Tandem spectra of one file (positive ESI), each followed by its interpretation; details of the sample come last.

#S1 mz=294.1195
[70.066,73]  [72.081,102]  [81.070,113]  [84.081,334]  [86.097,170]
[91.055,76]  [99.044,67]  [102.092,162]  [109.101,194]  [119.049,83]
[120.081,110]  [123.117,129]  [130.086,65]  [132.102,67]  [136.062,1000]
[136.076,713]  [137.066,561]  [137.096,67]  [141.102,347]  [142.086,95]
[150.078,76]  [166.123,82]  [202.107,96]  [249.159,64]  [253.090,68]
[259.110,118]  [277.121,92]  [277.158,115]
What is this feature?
Low-mass fragments fit 150.078 C6H8N5+, 142.086 C7H12NO2+, 141.102 C7H13N2O+, 136.062 C5H6N5+, 132.102 C6H14NO2+, 130.086 C6H12NO2+, 123.117 C9H15+, 120.081 C8H10N+, 102.092 C5H12NO+, 99.044 C5H7O2+, 91.055 C7H7+, 86.097 C5H12N+, 84.081 C5H10N+, 81.070 C6H9+. Possible markers: 136.062 (protonated adenine), 86.097 (leucine or isoleucine immonium), 84.081 (lysine or pipecolate immonium). Observed at 7.8 min.

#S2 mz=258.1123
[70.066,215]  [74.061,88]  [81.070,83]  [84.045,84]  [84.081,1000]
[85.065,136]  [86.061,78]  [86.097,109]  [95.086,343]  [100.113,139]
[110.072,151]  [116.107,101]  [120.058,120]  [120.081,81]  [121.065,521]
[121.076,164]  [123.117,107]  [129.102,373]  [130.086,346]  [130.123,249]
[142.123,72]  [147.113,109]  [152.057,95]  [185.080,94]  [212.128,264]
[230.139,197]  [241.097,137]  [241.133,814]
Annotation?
C15H16NO3+; most likely C15H15NO3 as [M+H]+. No structure assigned. Observed at 7.8 min.

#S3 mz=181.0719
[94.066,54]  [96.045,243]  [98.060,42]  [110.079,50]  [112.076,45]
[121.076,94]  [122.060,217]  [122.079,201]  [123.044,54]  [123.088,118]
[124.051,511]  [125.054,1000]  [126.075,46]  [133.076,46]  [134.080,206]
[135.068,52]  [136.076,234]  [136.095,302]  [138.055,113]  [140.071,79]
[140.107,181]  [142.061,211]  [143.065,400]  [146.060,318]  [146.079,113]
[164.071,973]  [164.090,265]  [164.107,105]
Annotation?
Tentative composition C7H9N4O2+. The call may need more than this one scan. Much of the strong signal is not assigned to this ion. Observed at 7.8 min.

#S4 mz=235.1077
[70.029,12]  [72.081,19]  [87.056,93][C3H7N2O+]  [91.055,69][C7H7+]  [103.054,24]
[105.070,18]  [107.049,13]  [108.056,54]  [113.035,11]  [114.043,26]
[117.070,14]  [120.081,1000][C8H10N+]  [134.096,21]  [136.076,55][C8H10NO+ loss of C4H5NO2]  [144.053,12]
[144.081,102][C10H10N+ loss of C2H5NO3]  [146.060,10]  [160.076,40][C10H10NO+ loss of C2H5NO2]  [162.091,164][C10H12NO+ loss of C2H3NO2]  [163.075,10]
[172.076,16]  [187.086,23]  [189.102,49][C11H13N2O+ loss of CH2O2]  [207.112,317][C11H15N2O2+ loss of CO]  [217.097,22]
[217.129,13]  [235.107,277][C12H15N2O3+ (precursor)]
Annotation?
Tentatively CYCLO(-PHE-SER), O=C1NC(Cc2ccccc2)C(=O)NC1CO or a related isomer (C12H14N2O3, [M+H]+). Observed at 7.8 min.
Candidates, with the chance of each: 61% CYCLO(-PHE-SER), O=C1NC(Cc2ccccc2)C(=O)NC1CO as [M+H]+; 6% Ser-phe, NC(CO)C(=O)NC(Cc1ccccc1)C(=O)O as [M+H-H2O]+; 33% none of these

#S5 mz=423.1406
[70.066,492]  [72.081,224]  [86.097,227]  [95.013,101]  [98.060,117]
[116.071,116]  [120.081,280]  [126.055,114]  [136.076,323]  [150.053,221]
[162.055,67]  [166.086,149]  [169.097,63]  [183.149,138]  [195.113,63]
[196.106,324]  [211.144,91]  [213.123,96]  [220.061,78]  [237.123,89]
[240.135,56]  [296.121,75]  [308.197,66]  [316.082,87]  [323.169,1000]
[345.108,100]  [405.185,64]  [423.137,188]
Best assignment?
Low-mass fragments fit 169.097 C8H13N2O2+, 136.076 C8H10NO+, 126.055 C6H8NO2+, 120.081 C8H10N+, 116.071 C5H10NO2+, 98.060 C5H8NO+, 95.013 C5H3O2+, 86.097 C5H12N+. Possible markers: 136.076 (tyrosine immonium), 120.081 (phenylalanine immonium), 86.097 (leucine or isoleucine immonium). Observed at 7.8 min.

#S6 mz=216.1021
[70.066,247][C4H8N+]  [71.069,31]  [86.061,39]  [86.097,25]  [100.112,48]
[101.024,65]  [103.055,19]  [114.055,40][C5H8NO2+]  [115.054,27]  [116.071,83][C5H10NO2+]
[120.045,45][C7H6NO+ loss of C6H8O]  [122.060,32]  [124.076,62][C7H10NO+ loss of C6H4O]  [129.070,27]  [143.085,33]
[153.070,60][C12H9+ loss of CH5NO2]  [155.073,23]  [156.081,23]  [170.081,112]  [170.097,243][C12H12N+ loss of CH2O2]
[170.154,52]  [180.081,37]  [181.065,32]  [183.068,106][C12H9NO+•]  [198.076,473]
[198.092,1000][C13H12NO+ loss of H2O]  [198.147,20]  [216.103,625][C13H14NO2+ (precursor)]
Best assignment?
C13H14NO2+; most likely C13H13NO2 as [M+H]+. No structure assigned. Observed at 7.9 min.

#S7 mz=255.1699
[70.066,413][C4H8N+]  [71.050,206][C4H7O+]  [80.050,91][C5H6N+]  [81.070,96][C6H9+]  [84.045,115][C4H6NO+]
[84.081,124][C5H10N+]  [86.097,1000][C5H12N+]  [88.076,100][C4H10NO+]  [95.061,91][C5H7N2+]  [102.092,90][C5H12NO+]
[106.087,100][C4H12NO2+]  [110.072,693]  [120.081,136][C8H10N+]  [121.065,383][C8H9O+]  [124.076,141][C7H10NO+]
[135.081,79][C9H11O+]  [135.092,101][C8H11N2+]  [137.107,329][C8H13N2+]  [142.086,854][C7H12NO2+]  [162.102,89]
[165.139,146][C10H17N2+ loss of C3H6O3]  [166.061,140]  [179.154,104][C11H19N2+ loss of C2H4O3]  [221.165,127]  [235.119,275]
[239.120,142]  [239.175,396]  [240.159,189]
Annotation?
Tentative composition C13H23N2O3+. Observed at 7.9 min.

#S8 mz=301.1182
[70.066,51][C4H8N+]  [84.081,18]  [86.097,25]  [116.071,13]  [120.081,33]
[126.128,13]  [128.071,13]  [156.138,40]  [158.117,24]  [167.060,19]
[169.076,24]  [185.071,142][C11H9N2O+]  [193.076,17]  [211.086,387][C13H11N2O+ loss of C3H6O3]  [213.066,37]
[219.092,16]  [222.078,36]  [223.086,31]  [235.086,72][C15H11N2O+ loss of CH6O3]  [236.094,16]
[237.102,17]  [239.081,253][C14H11N2O2+ loss of C2H6O2]  [247.086,71][C16H11N2O+ loss of 3 H2O]  [256.116,12]  [265.097,58][C16H13N2O2+ loss of 2 H2O]
[266.100,12]  [283.107,1000][C16H15N2O3+ loss of H2O]  [301.119,154][C16H17N2O4+ (precursor)]
Best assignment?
[M+H]+ of C16H16N2O4; best candidate, uncertain: 3,4,5-trihydroxy-1-(9H-pyrido[3,4-b]indol-1-yl)pentan-1-one, O=C(CC(O)C(O)CO)c1nccc2c1[nH]c1ccccc12. Class: Harmala alkaloids. Observed at 7.9 min.
Candidates for C16H16N2O4 [M+H]+, with the chance of each: 63% 3,4,5-trihydroxy-1-(9H-pyrido[3,4-b]indol-1-yl)pentan-1-one, O=C(CC(O)C(O)CO)c1nccc2c1[nH]c1ccccc12; 3% 3,4,5-trihydroxy-2-(9H-pyrido[3,4-b]indol-1-yl)pentanal, O=CC(c1nccc2c1[nH]c1ccccc12)C(O)C(O)CO; 34% none of these

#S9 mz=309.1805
[70.066,251][C4H8N+]  [72.081,62][C4H10N+]  [81.034,64][C5H5O+]  [81.070,142][C6H9+]  [84.045,95][C4H6NO+]
[84.081,141][C5H10N+]  [86.097,133][C5H12N+]  [95.086,192][C7H11+]  [108.081,57][C7H10N+]  [116.071,258][C5H10NO2+]
[120.081,91][C8H10N+]  [121.065,70][C8H9O+]  [123.081,183][C8H11O+]  [124.087,74]  [126.055,147][C6H8NO2+]
[132.081,62][C9H10N+]  [141.091,159][C8H13O2+]  [141.102,347][C7H13N2O+]  [142.086,238][C7H12NO2+]  [149.071,59][C8H9N2O+]
[161.071,64][C9H9N2O+]  [184.109,98]  [192.101,76][C11H14NO2+]  [263.139,107][C14H19N2O3+ loss of C2H6O]  [291.135,95]
[291.172,116][C16H23N2O3+ loss of H2O]  [292.165,62]  [309.181,1000][C16H25N2O4+ (precursor)]
Which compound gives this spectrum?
C16H25N2O4+; most likely C16H24N2O4 as [M+H]+. No structure assigned. Observed at 7.9 min.

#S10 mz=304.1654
[70.066,72][C4H8N+]  [72.081,1000][C4H10N+]  [73.085,313]  [84.081,27]  [86.097,53][C5H12N+]
[100.076,147][C5H10NO+]  [112.087,31]  [127.087,42][C6H11N2O+]  [128.090,24]  [130.065,25]
[131.069,27]  [132.081,32]  [133.084,30]  [144.081,40]  [145.084,52]
[146.060,193][C9H8NO+]  [146.081,75][C6H12NO3+]  [147.063,209]  [159.092,51][C10H11N2+]  [160.095,70]
[171.063,28]  [186.149,21]  [188.071,482][C11H10NO2+]  [189.074,897]  [205.097,293][C11H13N2O2+ loss of C5H9NO]
[206.100,582]  [259.164,49]  [288.140,32]
What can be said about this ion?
Likely Val-trp, CC(C)C(N)C(=O)NC(Cc1c[nH]c2ccccc12)C(=O)O or a close isomer (C16H21N3O3, [M+H]+). Observed at 7.9 min.
Candidates for C16H21N3O3 [M+H]+, with the chance of each: 15% Val-trp, CC(C)C(N)C(=O)NC(Cc1c[nH]c2ccccc12)C(=O)O; 3% NCCCCC(=O)NC(Cc1c[nH]c2ccccc12)C(=O)O (in silico); 82% none of these

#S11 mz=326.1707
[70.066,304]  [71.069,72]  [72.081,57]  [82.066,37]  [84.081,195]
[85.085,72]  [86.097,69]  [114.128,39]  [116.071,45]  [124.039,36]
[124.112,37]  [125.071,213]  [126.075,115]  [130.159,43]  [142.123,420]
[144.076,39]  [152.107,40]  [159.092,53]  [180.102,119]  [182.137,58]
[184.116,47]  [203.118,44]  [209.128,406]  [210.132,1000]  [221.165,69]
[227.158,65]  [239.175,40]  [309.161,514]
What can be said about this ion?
Low-mass fragments fit 159.092 C10H11N2+, 142.123 C8H16NO+, 125.071 C6H9N2O+, 86.097 C5H12N+, 84.081 C5H10N+. Possible markers: 84.081 (lysine or pipecolate immonium). Observed at 7.9 min.

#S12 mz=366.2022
[70.066,237][C4H8N+]  [72.081,1000][C4H10N+]  [73.085,263]  [74.061,450][C3H8NO+]  [75.064,91]
[84.081,192][C5H10N+]  [86.097,238][C5H12N+]  [110.072,68][C5H8N3+]  [120.081,418][C8H10N+]  [121.076,66][C7H9N2+]
[121.084,231]  [128.107,383][C7H14NO+]  [129.111,214]  [136.076,120][C8H10NO+]  [138.092,89][C8H12NO+]
[166.086,341][C9H12NO2+]  [167.090,246]  [173.129,614][C8H17N2O2+]  [174.132,477]  [189.066,140][C10H9N2O2+]
[190.070,146]  [201.123,445][C9H17N2O3+]  [202.127,435]  [231.076,73]  [232.080,136]
[267.134,146][C13H19N2O4+ loss of C5H9NO]  [268.137,304]  [349.210,76]
Identity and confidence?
Tentatively Thr-Val-Phe, CC(C)C(NC(=O)C(N)C(C)O)C(=O)NC(Cc1ccccc1)C(=O)O or a related isomer (C18H27N3O5, [M+H]+). Observed at 7.9 min.

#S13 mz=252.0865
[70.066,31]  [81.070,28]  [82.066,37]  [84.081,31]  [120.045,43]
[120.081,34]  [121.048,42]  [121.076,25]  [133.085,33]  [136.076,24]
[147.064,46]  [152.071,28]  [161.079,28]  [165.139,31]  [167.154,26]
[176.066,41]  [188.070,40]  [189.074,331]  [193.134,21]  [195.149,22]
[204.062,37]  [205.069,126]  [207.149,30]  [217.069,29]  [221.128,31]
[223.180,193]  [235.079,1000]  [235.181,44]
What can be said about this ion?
Tentative composition C12H14NO5+. Another ion of the same compound would help confirm this. Much of the strong signal is not assigned to this ion. Observed at 7.9 min.

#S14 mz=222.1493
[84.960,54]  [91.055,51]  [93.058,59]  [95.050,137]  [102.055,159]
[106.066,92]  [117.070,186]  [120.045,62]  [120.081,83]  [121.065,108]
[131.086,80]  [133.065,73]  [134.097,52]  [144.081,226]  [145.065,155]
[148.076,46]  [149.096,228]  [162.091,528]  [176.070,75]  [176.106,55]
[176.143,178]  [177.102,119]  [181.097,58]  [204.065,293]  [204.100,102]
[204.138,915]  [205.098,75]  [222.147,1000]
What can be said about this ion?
Mass differences fit H2O to 204.138, CH2O2 to 176.143. Low-mass fragments fit 149.096 C10H13O+, 148.076 C9H10NO+, 134.097 C9H12N+, 131.086 C10H11+, 121.065 C8H9O+, 120.081 C8H10N+, 117.070 C9H9+, 106.066 C7H8N+, 102.055 C4H8NO2+, 95.050 C6H7O+, 91.055 C7H7+. Observed at 7.9 min.

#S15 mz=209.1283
[70.066,418][C4H8N+]  [84.081,160][C5H10N+]  [86.097,345][C5H12N+]  [95.050,76][C6H7O+]  [97.076,93][C5H9N2+]
[98.060,273][C5H8NO+]  [121.076,87][C7H9N2+ loss of C4H8O2]  [123.092,67][C7H11N2+ loss of C4H6O2]  [133.076,91][C8H9N2+ loss of C3H8O2]  [135.092,89][C8H11N2+ loss of C3H6O2]
[138.079,61]  [138.128,82][C9H16N+ loss of C2HNO2]  [147.092,430][C9H11N2+ loss of C2H6O2]  [151.087,107][C8H11N2O+ loss of C3H6O]  [151.123,146][C9H15N2+ loss of C2H2O2]
[152.126,302]  [163.086,108][C9H11N2O+ loss of C2H6O]  [165.065,75]  [165.102,223][C9H13N2O+ loss of C2H4O]  [165.138,70][C10H17N2+ loss of CO2]
[166.123,63][C10H16NO+ loss of HNCO]  [169.076,72]  [175.087,153][C10H11N2O+ loss of CH6O]  [181.097,86][C9H13N2O2+ loss of C2H4]  [183.149,320]
[193.097,1000][C10H13N2O2+ loss of CH4]  [193.134,66]  [193.170,265]
Which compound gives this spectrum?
Tentative composition C11H17N2O2+. A better scan would help confirm this. Observed at 8.0 min.

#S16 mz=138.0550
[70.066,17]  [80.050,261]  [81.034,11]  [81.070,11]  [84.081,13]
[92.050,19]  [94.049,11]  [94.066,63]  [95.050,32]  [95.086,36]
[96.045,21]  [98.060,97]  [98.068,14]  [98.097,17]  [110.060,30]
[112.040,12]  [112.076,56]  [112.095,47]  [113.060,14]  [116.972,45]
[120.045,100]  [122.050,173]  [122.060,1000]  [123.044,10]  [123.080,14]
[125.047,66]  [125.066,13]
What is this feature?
Ion formula C7H8NO2+; adduct and structure open. Observed at 8.0 min.

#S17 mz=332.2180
[70.066,122][C4H8N+]  [81.070,438][C6H9+]  [84.081,400][C5H10N+]  [86.097,1000][C5H12N+]  [87.100,401]
[95.086,86][C7H11+]  [99.044,312][C5H7O2+]  [102.092,201][C5H12NO+]  [115.039,142][C5H7O3+]  [123.117,558][C9H15+]
[124.120,66]  [126.055,89][C6H8NO2+]  [132.102,120][C6H14NO2+]  [133.106,74]  [143.094,460]
[145.050,303][C6H9O4+]  [159.065,284][C7H11O4+]  [173.128,413][C8H17N2O2+]  [174.132,439]  [188.128,76][C9H18NO3+]
[190.124,135]  [201.123,152][C9H17N2O3+]  [202.107,472][C9H16NO4+]  [202.127,216]  [216.123,466][C10H18NO4+]
[219.134,120][C9H19N2O4+]  [220.137,180]  [250.154,171]
What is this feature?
Tentative composition C15H30N3O5+. Observed at 8.0 min.
Candidates for C15H29N3O5 [M+H]+, with the chance of each: 6% Ser-Leu-Ile, CCC(C)C(NC(=O)C(CC(C)C)NC(=O)C(N)CO)C(=O)O; 5% Leu-Ser-Ile, CCC(C)C(NC(=O)C(CO)NC(=O)C(N)CC(C)C)C(=O)O; 5% Ile-Ser-Ile, CCC(C)C(N)C(=O)NC(CO)C(=O)NC(C(=O)O)C(C)CC; 4% Ser-Ile-Leu, CCC(C)C(NC(=O)C(N)CO)C(=O)NC(CC(C)C)C(=O)O; 4% Ser-Ile-Ile, CCC(C)C(NC(=O)C(NC(=O)C(N)CO)C(C)CC)C(=O)O; 76% none of these

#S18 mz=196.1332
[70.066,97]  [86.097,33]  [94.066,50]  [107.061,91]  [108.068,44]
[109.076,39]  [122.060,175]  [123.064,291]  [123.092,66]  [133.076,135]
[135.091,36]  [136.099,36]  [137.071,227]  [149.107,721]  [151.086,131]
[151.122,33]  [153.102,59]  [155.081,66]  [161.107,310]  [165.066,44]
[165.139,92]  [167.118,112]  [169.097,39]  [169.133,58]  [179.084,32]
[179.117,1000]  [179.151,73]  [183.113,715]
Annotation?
Tentative composition C11H18NO2+. Much of the strong signal is not assigned to this ion. Observed at 8.0 min.

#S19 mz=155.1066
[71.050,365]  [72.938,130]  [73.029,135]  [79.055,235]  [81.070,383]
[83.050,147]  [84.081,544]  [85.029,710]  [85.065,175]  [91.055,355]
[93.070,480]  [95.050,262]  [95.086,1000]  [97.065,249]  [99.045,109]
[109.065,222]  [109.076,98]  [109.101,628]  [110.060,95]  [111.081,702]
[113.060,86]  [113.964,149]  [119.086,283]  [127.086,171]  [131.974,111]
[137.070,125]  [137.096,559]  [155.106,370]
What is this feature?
Mass differences fit H2O to 137.096, 2 H2O to 119.086, CH2O2 to 109.101, C2H4O2 to 95.086. Low-mass fragments fit 137.096 C9H13O+, 113.060 C6H9O2+, 111.081 C7H11O+, 110.060 C6H8NO+, 109.101 C8H13+, 109.076 C6H9N2+, 109.065 C7H9O+, 99.045 C5H7O2+, 97.065 C6H9O+, 95.086 C7H11+, 95.050 C6H7O+, 93.070 C7H9+, 85.065 C5H9O+, 85.029 C4H5O2+, 84.081 C5H10N+, 83.050 C5H7O+, 81.070 C6H9+, 79.055 C6H7+. Possible markers: 84.081 (lysine or pipecolate immonium). Observed at 8.0 min.

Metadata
Instrument: Q Exactive
Run type: medium control
Medium: modified maltose-yeast extract-malt extract agar
Project: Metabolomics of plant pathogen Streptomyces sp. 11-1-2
